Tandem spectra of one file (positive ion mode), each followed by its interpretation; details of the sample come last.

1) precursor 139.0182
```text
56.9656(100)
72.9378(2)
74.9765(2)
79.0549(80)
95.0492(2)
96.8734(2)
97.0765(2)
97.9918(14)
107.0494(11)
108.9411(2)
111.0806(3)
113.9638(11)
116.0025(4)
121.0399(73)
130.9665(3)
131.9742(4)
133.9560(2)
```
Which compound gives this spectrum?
Reads as calcium adduct ion (CaC4H7N2O+). Estimated probability 0.92. RT = 28.4 min

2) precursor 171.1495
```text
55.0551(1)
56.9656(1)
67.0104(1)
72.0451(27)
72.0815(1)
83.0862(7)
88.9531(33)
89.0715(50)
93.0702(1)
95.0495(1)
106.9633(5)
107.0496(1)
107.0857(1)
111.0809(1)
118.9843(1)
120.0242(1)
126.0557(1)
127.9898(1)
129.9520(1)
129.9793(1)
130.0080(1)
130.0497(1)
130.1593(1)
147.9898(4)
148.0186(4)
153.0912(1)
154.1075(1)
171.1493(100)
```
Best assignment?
[M+H]+ of C9H18N2O; best candidate, uncertain: 3-Cyclohexyl-1,1-dimethylurea, CN(C)C(=O)NC1CCCCC1. Estimated probability 0.52. RT = 28.4 min.
Ranked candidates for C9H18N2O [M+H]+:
- 3-Cyclohexyl-1,1-dimethylurea, CN(C)C(=O)NC1CCCCC1 (52%)
- something else (48%)
Annotated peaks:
- m/z 72.0451 C3H6NO+
- m/z 83.0862 C6H11+
- m/z 89.0715 C3H9N2O+
- m/z 171.1493 C9H19N2O+ precursor

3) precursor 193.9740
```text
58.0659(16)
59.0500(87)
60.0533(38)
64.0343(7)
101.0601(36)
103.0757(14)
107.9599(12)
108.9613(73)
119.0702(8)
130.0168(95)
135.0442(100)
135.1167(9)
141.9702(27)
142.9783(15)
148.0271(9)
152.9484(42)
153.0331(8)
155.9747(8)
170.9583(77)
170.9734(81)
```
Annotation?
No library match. Formula: undetermined. RT = 28.4 min

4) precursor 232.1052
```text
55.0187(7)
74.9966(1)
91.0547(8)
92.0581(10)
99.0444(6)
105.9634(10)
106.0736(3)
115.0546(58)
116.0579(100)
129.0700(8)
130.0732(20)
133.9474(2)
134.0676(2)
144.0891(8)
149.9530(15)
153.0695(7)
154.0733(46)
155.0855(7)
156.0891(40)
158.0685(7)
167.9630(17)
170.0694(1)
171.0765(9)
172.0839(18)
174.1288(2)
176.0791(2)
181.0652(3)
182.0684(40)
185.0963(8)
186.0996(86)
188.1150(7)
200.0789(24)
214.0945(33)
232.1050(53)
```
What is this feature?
The ion is C14H15O3+. What was isolated is the M+1 isotope of that ion. RT = 28.4 min

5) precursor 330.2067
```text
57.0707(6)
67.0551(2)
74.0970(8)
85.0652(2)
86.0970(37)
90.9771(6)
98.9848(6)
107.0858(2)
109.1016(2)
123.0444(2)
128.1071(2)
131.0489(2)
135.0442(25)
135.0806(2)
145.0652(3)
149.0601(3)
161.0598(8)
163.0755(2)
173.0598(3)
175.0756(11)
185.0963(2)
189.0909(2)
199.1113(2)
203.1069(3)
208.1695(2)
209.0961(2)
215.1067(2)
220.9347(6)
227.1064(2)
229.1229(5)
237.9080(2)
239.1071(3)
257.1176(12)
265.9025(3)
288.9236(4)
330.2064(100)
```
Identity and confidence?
[M+H]+ of C20H27NO3; best candidate, uncertain: pipercallosine, CC(C)CNC(=O)C=CC=CCCCCc1ccc2c(c1)OCO2. Estimated probability 0.57. RT = 28.4 min.
Ranked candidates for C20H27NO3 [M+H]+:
- pipercallosine, CC(C)CNC(=O)C=CC=CCCCCc1ccc2c(c1)OCO2 (57%)
- something else (43%)
Annotated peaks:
- m/z 57.0707 C4H9+
- m/z 67.0551 C5H7+
- m/z 74.0970 C4H12N+
- m/z 85.0652 C5H9O+
- m/z 86.0970 C5H12N+
- m/z 107.0858 C8H11+
- m/z 109.1016 C8H13+
- m/z 123.0444 C7H7O2+
- m/z 128.1071 C7H14NO+
- m/z 131.0489 C9H7O+
- m/z 135.0442 C8H7O2+
- m/z 135.0806 C9H11O+
- m/z 145.0652 C10H9O+
- m/z 149.0601 C9H9O2+
- m/z 161.0598 C10H9O2+
- m/z 163.0755 C10H11O2+
- m/z 173.0598 C11H9O2+
- m/z 175.0756 C11H11O2+
- m/z 185.0963 C13H13O+
- m/z 189.0909 C12H13O2+
- m/z 199.1113 C14H15O+
- m/z 203.1069 C13H15O2+
- m/z 208.1695 C13H22NO+
- m/z 215.1067 C14H15O2+
- m/z 227.1064 C15H15O2+
- m/z 229.1229 C15H17O2+
- m/z 257.1176 C16H17O3+
- m/z 330.2064 C20H28NO3+ precursor

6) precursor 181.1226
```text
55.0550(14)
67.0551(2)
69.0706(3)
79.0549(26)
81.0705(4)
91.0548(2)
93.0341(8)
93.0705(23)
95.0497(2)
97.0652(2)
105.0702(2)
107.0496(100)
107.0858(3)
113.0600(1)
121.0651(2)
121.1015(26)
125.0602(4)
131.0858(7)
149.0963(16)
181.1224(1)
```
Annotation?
Likely formula C11H16O2 ([M+H]+, ion C11H17O2+). Estimated probability 0.73. RT = 28.4 min.
Annotated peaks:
- m/z 55.0550 C4H7+
- m/z 79.0549 C6H7+
- m/z 93.0341 C6H5O+
- m/z 93.0705 C7H9+
- m/z 107.0496 C7H7O+
- m/z 121.1015 C9H13+
- m/z 125.0602 C7H9O2+
- m/z 131.0858 C10H11+
- m/z 149.0963 C10H13O+
- m/z 181.1224 C11H17O2+ precursor

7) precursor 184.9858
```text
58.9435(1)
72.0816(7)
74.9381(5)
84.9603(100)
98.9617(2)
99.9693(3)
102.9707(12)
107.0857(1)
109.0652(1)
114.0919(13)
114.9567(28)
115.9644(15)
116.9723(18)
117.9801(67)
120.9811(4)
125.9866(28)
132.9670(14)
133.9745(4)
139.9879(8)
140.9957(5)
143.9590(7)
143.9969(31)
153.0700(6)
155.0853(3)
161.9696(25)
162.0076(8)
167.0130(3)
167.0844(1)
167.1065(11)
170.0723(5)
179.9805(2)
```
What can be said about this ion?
Likely inorganic or metal-containing ion. Estimated probability 0.80. RT = 28.5 min

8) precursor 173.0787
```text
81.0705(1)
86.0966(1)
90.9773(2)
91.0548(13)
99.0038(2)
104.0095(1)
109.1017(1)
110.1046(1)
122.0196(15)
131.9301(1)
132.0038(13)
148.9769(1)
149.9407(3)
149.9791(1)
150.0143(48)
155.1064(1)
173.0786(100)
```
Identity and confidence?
The ion is C6H14NaO4+. Another ion of the same compound would help confirm this. RT = 28.5 min

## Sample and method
Sample origin: Piper auritum
Mass spectrometer: Q Exactive
Material: stem
Project: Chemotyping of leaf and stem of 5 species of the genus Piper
Keywords: piper
Accession: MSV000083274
